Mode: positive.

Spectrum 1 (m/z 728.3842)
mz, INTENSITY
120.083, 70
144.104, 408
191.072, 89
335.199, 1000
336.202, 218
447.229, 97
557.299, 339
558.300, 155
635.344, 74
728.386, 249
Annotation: Tentative formulas, best first: C43H54NO9+ (97% of fragment height); C36H58NO14+ (97% of fragment height). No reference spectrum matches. Eluted at 312 s.

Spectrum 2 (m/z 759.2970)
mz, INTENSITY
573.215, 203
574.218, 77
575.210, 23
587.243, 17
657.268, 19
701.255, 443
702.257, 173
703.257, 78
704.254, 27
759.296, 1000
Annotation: Tentatively Hydroxy Ritonavir, CC(C)C(NC(=O)N(C)Cc1csc(C(C)(C)O)n1)C(=O)NC(Cc1ccccc1)CC(O)C(Cc1ccccc1)NC(=O)OCc1cncs1 (C37H48N6O6S2, [M+Na]+). Confidence 0.57. Eluted at 317 s.
Structure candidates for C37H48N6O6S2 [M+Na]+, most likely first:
- Hydroxy Ritonavir, CC(C)C(NC(=O)N(C)Cc1csc(C(C)(C)O)n1)C(=O)NC(Cc1ccccc1)CC(O)C(Cc1ccccc1)NC(=O)OCc1cncs1 0.57
- something else 0.43
Peak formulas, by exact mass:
- 704.254 C34H43N5NaO6S2+ (loss of C3H5N)
- 759.296 C37H48N6NaO6S2+ precursor

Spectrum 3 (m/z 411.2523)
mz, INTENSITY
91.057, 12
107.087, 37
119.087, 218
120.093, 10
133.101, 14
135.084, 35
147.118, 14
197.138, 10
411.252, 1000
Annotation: Best ion formula, uncertain: C24H36NaO4+. This scan alone may not settle the call. Confidence 0.87. Eluted at 340 s.
Peak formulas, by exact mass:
- 91.057 C7H7+
- 107.087 C8H11+
- 119.087 C9H11+
- 147.118 C11H15+
- 411.252 C24H36NaO4+ precursor

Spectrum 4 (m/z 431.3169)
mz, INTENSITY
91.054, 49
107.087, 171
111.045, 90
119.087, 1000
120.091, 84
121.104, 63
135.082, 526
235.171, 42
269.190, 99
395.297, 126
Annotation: C27H43O4+; most likely C27H42O4 as [M+H]+. No structure assigned. Confidence 0.81. Eluted at 340 s.
Peak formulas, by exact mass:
- 91.054 C7H7+
- 107.087 C8H11+
- 111.045 C6H7O2+
- 119.087 C9H11+
- 121.104 C9H13+
- 135.082 C9H11O+
- 235.171 C15H23O2+
- 269.190 C19H25O+
- 395.297 C27H39O2+ (loss of 2 H2O)

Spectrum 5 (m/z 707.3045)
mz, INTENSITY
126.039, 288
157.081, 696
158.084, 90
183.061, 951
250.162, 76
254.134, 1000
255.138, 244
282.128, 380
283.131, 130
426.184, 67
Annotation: Tentatively COCC(NC(=O)N(C)Cc1csc(C(C)C)n1)C(=O)NC(CCC(Cc1ccccc1)NC(=O)OCc1cncs1)Cc1ccccc1 or a related isomer (C36H46N6O5S2, [M+H]+). Likely class: Carboxylic acids and derivatives. This scan alone may not settle the call. Confidence 0.51. Eluted at 345 s.
Structure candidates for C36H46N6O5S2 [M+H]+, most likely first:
- CC(C)c1nc(CN(C)C(=O)NC(CCO)C(=O)NC(CCC(Cc2ccccc2)NC(=O)OCc2cncs2)Cc2ccccc2)cs1 0.25
- COCC(NC(=O)N(C)Cc1csc(C(C)C)n1)C(=O)NC(CCC(Cc1ccccc1)NC(=O)OCc1cncs1)Cc1ccccc1 0.06
- CC(C)c1nc(CN(C)C(=O)NC(C(=O)NC(CCC(Cc2ccccc2)NC(=O)OCc2cncs2)Cc2ccccc2)C(C)O)cs1 0.03
- something else 0.66
Peak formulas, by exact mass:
- 157.081 C7H13N2S+
- 183.061 C8H11N2OS+

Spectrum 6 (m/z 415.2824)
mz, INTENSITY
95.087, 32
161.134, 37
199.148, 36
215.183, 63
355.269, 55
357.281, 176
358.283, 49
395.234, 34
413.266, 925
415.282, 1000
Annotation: The ion is C24H40NaO4+. Eluted at 355 s.

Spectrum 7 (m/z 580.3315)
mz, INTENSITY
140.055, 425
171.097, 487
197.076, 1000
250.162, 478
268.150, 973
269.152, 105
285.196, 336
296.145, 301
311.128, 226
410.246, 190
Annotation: Tentatively CC(C)c1nc(CN(C)C(=O)NC(C(=O)NC(Cc2ccccc2)CC(O)C(N)Cc2ccccc2)C(C)C)cs1 or a related isomer (C32H45N5O3S, [M+H]+). Likely class: Carboxylic acids and derivatives. Confidence 0.52. Eluted at 360 s.
Structure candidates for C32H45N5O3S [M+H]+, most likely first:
- CC(C)c1nc(CN(C)C(=O)NC(C(=O)NC(Cc2ccccc2)CC(O)C(N)Cc2ccccc2)C(C)C)cs1 0.46
- something else 0.54
Peak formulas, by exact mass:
- 140.055 C7H10NS+
- 171.097 C8H15N2S+
- 197.076 C9H13N2OS+

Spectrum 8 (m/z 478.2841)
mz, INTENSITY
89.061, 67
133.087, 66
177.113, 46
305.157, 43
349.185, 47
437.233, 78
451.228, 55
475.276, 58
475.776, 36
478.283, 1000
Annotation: By mass alone: 89.061 C4H9O2+. Formula: undetermined. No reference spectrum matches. Eluted at 367 s.

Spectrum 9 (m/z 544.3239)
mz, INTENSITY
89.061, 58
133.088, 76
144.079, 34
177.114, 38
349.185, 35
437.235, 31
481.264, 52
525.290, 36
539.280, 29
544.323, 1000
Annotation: By mass alone: 89.061 C4H9O2+. Formula: undetermined. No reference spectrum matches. Eluted at 370 s.

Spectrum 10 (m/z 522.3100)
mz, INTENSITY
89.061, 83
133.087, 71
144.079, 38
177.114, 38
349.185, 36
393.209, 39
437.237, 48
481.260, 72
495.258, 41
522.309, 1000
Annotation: By mass alone: 89.061 C4H9O2+. Formula: undetermined. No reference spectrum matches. Eluted at 370 s.

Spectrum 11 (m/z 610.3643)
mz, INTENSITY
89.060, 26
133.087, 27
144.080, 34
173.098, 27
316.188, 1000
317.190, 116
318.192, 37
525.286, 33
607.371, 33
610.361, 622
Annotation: Best ion formula, uncertain: C33H48N5O6+. Another ion of the same compound would help confirm this. Confidence 0.51. Eluted at 371 s.
Peak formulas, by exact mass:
- 316.188 C14H26N3O5+
- 610.361 C33H48N5O6+ precursor

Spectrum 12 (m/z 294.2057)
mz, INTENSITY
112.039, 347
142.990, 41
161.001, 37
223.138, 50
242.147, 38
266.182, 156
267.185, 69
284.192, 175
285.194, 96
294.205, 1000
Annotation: [M+Na]+ of C15H29NO3; probably N-Dodecanoyl-N-methylglycine, CCCCCCCCCCCC(=O)N(C)CC(=O)O or a near isomer. Eluted at 374 s.

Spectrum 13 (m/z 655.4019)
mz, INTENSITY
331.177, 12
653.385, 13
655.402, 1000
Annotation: The ion is C33H60NaO11+. Another ion of the same compound would help confirm this. Eluted at 382 s.

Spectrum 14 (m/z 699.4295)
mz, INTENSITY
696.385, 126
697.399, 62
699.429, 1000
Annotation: The ion is C35H64NaO12+. Another ion of the same compound would help confirm this. Eluted at 384 s.

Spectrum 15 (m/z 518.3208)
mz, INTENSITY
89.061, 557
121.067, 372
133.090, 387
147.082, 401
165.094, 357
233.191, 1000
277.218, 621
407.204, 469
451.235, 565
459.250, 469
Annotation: Likely the lipid LPC 16:0 (C24H50NO7P, [M+Na]+). This scan alone may not settle the call. Confidence 0.71. Eluted at 391 s.
Peak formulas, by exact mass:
- 121.067 C8H9O+
- 147.082 C10H11O+
- 165.094 C10H13O2+
- 459.250 C21H41NaO7P+ (loss of C3H9N)

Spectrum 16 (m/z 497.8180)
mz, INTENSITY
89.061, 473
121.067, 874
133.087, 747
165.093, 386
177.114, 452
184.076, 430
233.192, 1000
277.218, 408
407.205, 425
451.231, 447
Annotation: By mass alone: 89.061 C4H9O2+. Formula: undetermined. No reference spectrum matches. Eluted at 392 s.

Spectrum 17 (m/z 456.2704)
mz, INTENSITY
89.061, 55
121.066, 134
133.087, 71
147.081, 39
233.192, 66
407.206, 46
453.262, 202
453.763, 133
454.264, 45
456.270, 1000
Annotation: By mass alone: 89.061 C4H9O2+. Formula: undetermined. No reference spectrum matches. Eluted at 392 s.

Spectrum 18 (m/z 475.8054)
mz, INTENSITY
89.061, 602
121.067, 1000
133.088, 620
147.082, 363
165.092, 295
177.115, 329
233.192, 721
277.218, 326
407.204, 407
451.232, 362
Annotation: By mass alone: 89.061 C4H9O2+. Formula: undetermined. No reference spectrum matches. Eluted at 392 s.

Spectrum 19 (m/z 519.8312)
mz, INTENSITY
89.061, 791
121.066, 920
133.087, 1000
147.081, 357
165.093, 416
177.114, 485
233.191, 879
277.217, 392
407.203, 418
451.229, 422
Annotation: By mass alone: 89.061 C4H9O2+. Formula: undetermined. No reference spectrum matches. Eluted at 393 s.

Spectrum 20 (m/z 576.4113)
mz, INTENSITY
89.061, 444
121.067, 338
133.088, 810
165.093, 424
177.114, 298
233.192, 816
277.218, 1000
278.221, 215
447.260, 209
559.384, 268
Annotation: Tentatively Anapoe-X-114, CC(C)(C)CC(C)(C)c1ccc(OCCOCCOCCOCCOCCOCCOCCOCCO)cc1 (C30H54O9, [M+NH4]+). Confidence 0.51. Eluted at 397 s.
Structure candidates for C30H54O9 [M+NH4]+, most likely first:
- Anapoe-X-114, CC(C)(C)CC(C)(C)c1ccc(OCCOCCOCCOCCOCCOCCOCCOCCO)cc1 0.51
- CCCCCCCCc1ccc(OCCOCCOCCOCCOCCOCCOCCOCCO)cc1 0.11
- something else 0.38
Peak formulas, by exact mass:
- 89.061 C4H9O2+
- 121.067 C8H9O+
- 133.088 C6H13O3+
- 165.093 C10H13O2+
- 177.114 C8H17O4+
- 233.192 C16H25O+
- 277.218 C18H29O2+
- 447.260 C22H39O9+
- 559.384 C30H55O9+ (loss of NH3)

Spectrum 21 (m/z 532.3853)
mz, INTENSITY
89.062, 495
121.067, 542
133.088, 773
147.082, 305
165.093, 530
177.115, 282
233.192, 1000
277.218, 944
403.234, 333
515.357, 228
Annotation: [M+NH4]+ of C28H50O8, probably CC(C)(C)CC(C)(C)c1ccc(OCCOCCOCCOCCOCCOCCOCCO)cc1. Likely class: Benzene and substituted derivatives. This scan alone may not settle the call. Confidence 0.71. Eluted at 398 s.
Structure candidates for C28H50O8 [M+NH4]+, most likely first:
- CC(C)(C)CC(C)(C)c1ccc(OCCOCCOCCOCCOCCOCCOCCO)cc1 0.71
- something else 0.29
Peak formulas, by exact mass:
- 121.067 C8H9O+
- 147.082 C10H11O+
- 165.093 C10H13O2+
- 233.192 C16H25O+ (piece *CCOc1ccc(C(C)(C)CC(C)(C)C)cc1)
- 277.218 C18H29O2+ (piece *CCOCCOc1ccc(C(C)(C)CC(C)(C)C)cc1)
- 403.234 C20H35O8+ (piece *c1ccc(OCCOCCOCCOCCOCCOCCOCCO)cc1)
- 515.357 C28H51O8+ (loss of NH3)

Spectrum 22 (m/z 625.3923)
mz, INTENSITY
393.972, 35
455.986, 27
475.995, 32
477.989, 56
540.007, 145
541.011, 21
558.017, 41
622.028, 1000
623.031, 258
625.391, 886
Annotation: The ion is C32H58NaO10+. Another ion of the same compound would help confirm this. Some main peaks are unassigned, so the spectrum may be mixed. Eluted at 399 s.

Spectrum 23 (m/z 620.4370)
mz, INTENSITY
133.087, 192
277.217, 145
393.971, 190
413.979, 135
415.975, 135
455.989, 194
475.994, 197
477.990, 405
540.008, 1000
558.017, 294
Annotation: The ion is C32H62NO10+. This scan alone may not settle the call. Some main peaks are unassigned, so the spectrum may be mixed. Eluted at 402 s.

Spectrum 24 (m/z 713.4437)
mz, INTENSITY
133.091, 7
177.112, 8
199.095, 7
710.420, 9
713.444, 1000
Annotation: Best ion formula, uncertain: C36H66NaO12+. This scan alone may not settle the call. Eluted at 403 s.

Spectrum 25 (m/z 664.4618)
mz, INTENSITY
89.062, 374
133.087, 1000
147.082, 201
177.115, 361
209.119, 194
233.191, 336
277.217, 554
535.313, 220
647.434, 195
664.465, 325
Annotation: Tentatively Oxtoxynol-10, CC(C)(C)CC(C)(C)c1ccc(OCCOCCOCCOCCOCCOCCOCCOCCOCCOCCO)cc1 or a related isomer (C34H62O11, [M+NH4]+). Confidence 0.51. Eluted at 403 s.
Structure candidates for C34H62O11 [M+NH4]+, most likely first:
- Oxtoxynol-10, CC(C)(C)CC(C)(C)c1ccc(OCCOCCOCCOCCOCCOCCOCCOCCOCCOCCO)cc1 0.39
- CCCCCCCCc1ccc(OCCOCCOCCOCCOCCOCCOCCOCCOCCOCCO)cc1 0.06
- CCCCCC(C)(C)c1ccc(OCCOCCOCCOCCOCCOCCOCCOCCOCCOCCO)cc1 0.04
- something else 0.51
Peak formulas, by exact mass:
- 89.062 C4H9O2+
- 133.087 C6H13O3+
- 147.082 C10H11O+
- 177.115 C8H17O4+
- 209.119 C12H17O3+
- 233.191 C16H25O+
- 277.217 C18H29O2+
- 535.313 C26H47O11+
- 664.465 C34H66NO11+ precursor

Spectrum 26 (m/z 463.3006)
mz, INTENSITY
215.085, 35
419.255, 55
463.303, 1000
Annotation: Best ion formula, uncertain: C25H44NaO6+. This scan alone may not settle the call. Eluted at 414 s.

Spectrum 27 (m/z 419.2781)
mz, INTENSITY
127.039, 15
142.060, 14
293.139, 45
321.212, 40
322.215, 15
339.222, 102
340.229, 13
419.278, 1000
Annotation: Best ion formula, uncertain: C23H40NaO5+. This scan alone may not settle the call. Confidence 0.80. Eluted at 420 s.
Peak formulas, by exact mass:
- 293.139 C14H22NaO5+
- 321.212 C19H29O4+ (loss of C4H11NaO)
- 339.222 C19H31O5+ (loss of C4H9Na)
- 419.278 C23H40NaO5+ precursor

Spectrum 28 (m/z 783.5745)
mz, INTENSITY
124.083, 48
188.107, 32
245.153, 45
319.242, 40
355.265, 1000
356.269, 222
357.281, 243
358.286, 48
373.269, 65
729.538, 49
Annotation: Tentatively CC(CCC(=O)O)C1CCC2C3C(O)CC4CC(OC(=O)CCC(C)C5CCC6C7C(O)CC8CC(O)CCC8(C)C7CC(O)C56C)CCC4(C)C3CCC12C or a related isomer (C48H78O8, [M+H]+). Confidence 0.51. Eluted at 482 s.
Structure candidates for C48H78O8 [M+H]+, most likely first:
- CC(CCC(=O)O)C1CCC2C3C(O)CC4CC(OC(=O)CCC(C)C5CCC6C7C(O)CC8CC(O)CCC8(C)C7CC(O)C56C)CCC4(C)C3CCC12C 0.40
- CC(CCC(=O)OC1CCC2(C)C(C1)CC(O)C1C2CC(O)C2(C)C(C(C)CCC(=O)O)CCC12)C1CCC2C3CCC4CC(O)CCC4(C)C3CC(O)C12C 0.12
- CC(CCC(=O)OC1CCC2(C)C(C1)CC(O)C1C2CC(O)C2(C)C(C(C)CCC(=O)O)CCC12)C1CCC2C3C(O)CC4CC(O)CCC4(C)C3CCC12C 0.07
- something else 0.41
Peak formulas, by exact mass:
- 245.153 C16H21O2+
- 355.265 C24H35O2+
- 357.281 C24H37O2+
- 729.538 C44H73O8+ (loss of C4H6)

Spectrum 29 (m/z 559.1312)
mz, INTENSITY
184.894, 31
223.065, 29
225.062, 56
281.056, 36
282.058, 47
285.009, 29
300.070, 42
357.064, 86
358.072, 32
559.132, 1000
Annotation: Likely siloxane background ion. This scan alone may not settle the call. Confidence 0.92. Eluted at 495 s.

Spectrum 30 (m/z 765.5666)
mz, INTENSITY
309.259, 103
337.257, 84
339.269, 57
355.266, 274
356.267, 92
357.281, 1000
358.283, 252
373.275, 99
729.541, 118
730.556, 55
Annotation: C48H77O7+; most likely C48H76O7 as [M+H]+. No structure assigned. Confidence 0.77. Eluted at 506 s.
Structure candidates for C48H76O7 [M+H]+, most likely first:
- CC(CCC(=O)OC1CCC2(C)C(CCC3C2CC(O)C2(C)C(C(C)CCC(=O)O)CCC32)C1)C1CCC2C3CCC4CC(O)CCC4(C)C3CC(=O)C12C 0.15
- CC(CCC(=O)OC1CCC2(C)C(C1)CC(O)C1C2CCC2(C)C(C(C)CCC(=O)O)CCC12)C1CCC2C3C(=O)CC4CC(O)CCC4(C)C3CCC12C 0.08
- something else 0.77
Peak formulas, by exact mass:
- 309.259 C23H33+
- 337.257 C24H33O+
- 339.269 C24H35O+
- 355.266 C24H35O2+
- 357.281 C24H37O2+
- 373.275 C24H37O3+

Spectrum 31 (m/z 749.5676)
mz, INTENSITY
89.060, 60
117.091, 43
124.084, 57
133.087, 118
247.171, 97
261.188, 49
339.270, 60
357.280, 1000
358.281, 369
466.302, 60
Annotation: Best ion formula, uncertain: C48H77O6+. Confidence 0.51. Eluted at 506 s.
Peak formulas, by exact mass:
- 117.091 C6H13O2+
- 247.171 C16H23O2+
- 261.188 C17H25O2+
- 339.270 C24H35O+
- 357.280 C24H37O2+

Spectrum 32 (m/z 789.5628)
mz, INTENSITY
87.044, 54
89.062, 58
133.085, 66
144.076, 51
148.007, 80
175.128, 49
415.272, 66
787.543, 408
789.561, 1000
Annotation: By mass alone: 144.076 C5H10N3O2+, 89.062 C4H9O2+, 87.044 C4H7O2+. Formula: undetermined. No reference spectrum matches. Eluted at 507 s.

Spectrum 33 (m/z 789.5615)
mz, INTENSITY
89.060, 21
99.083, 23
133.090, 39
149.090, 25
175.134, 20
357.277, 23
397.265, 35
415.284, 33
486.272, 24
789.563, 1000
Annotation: Best ion formula, uncertain: C48H78NaO7+. Likely class: Steroids and steroid derivatives. This scan alone may not settle the call. Confidence 0.78. Eluted at 527 s.
Peak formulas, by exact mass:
- 99.083 C6H11O+
- 175.134 C9H19O3+
- 357.277 C22H38NaO2+
- 397.265 C22H37O6+
- 789.563 C48H78NaO7+ precursor

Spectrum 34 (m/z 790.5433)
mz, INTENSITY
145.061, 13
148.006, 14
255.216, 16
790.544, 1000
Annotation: Best ion formula, uncertain: C45H77NO8P+. This scan alone may not settle the call. Eluted at 544 s.

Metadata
Species: Homo sapiens
Mass spectrometer: maXis
Preparation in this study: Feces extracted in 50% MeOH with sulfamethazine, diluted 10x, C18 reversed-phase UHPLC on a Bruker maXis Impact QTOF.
Method: C18 RP-UHPLC, Bruker maXis Impact
Extract: 50% methanol
Clinical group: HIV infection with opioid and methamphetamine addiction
Treatment: no buffer
Material: feces
Study: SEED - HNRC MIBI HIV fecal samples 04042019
Tags: CMI, SEED, HIV, fecal, Human
